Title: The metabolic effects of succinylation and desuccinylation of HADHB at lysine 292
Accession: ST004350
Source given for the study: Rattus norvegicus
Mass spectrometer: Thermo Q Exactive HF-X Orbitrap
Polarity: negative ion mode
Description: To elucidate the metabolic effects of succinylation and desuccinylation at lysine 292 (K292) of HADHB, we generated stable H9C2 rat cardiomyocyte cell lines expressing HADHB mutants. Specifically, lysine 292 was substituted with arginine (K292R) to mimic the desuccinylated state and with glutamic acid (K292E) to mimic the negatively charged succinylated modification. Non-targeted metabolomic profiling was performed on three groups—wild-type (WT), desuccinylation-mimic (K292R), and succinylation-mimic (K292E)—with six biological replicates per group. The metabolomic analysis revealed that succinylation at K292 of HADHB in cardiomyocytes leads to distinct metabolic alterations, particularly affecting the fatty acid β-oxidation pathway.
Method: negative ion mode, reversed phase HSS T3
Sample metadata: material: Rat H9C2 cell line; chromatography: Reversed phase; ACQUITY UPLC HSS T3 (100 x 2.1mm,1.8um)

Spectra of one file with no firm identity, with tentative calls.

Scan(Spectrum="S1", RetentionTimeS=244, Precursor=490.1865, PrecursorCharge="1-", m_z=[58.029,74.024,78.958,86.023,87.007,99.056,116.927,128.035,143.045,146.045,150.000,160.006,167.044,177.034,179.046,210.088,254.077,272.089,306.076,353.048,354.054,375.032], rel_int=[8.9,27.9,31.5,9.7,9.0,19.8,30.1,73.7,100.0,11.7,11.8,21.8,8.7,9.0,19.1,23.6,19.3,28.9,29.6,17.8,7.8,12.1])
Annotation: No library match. No confident formula. Small ions: 146.045 C5H8NO4-, 143.045 C5H7N2O3-, 128.035 C5H6NO3-, 99.056 C4H7N2O-, 87.007 C3H3O3-, 86.023 C3H4NO2-, 74.024 C2H4NO2-.

Scan(Spectrum="S2", RetentionTimeS=245, Precursor=442.0170, m_z=[78.958,96.968,133.014,150.000,150.041,158.925,160.841,162.837,256.983,272.958,344.039,424.006], rel_int=[100.0,4.9,4.3,4.5,45.9,68.9,7.0,62.4,4.6,4.5,10.8,5.3], ion=["O3P- metaphosphate","H2O4P- dihydrogen phosphate","","","C5H4N5O-","","","","","","C10H11N5O7P- loss of H3PO4",""])
Annotation: Likely Guanosine diphosphate, Nc1nc(=O)c2ncn(C3OC(COP(=O)(O)OP(=O)(O)O)C(O)C3O)c2[nH]1 (C10H15N5O11P2, [M-H]-). Likely class: Purine nucleotides. Confidence 0.80.
Ranked candidates for C10H15N5O11P2 [M-H]-: 80% Guanosine diphosphate, Nc1nc(=O)c2ncn(C3OC(COP(=O)(O)OP(=O)(O)O)C(O)C3O)c2[nH]1 | 20% other

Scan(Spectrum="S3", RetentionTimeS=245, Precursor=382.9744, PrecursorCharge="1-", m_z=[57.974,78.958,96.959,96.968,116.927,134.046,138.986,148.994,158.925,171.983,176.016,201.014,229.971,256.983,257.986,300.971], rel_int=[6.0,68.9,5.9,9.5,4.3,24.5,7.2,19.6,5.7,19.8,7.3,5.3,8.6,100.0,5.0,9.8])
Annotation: Reads as inorganic or metal-containing ion. Confidence 0.65.
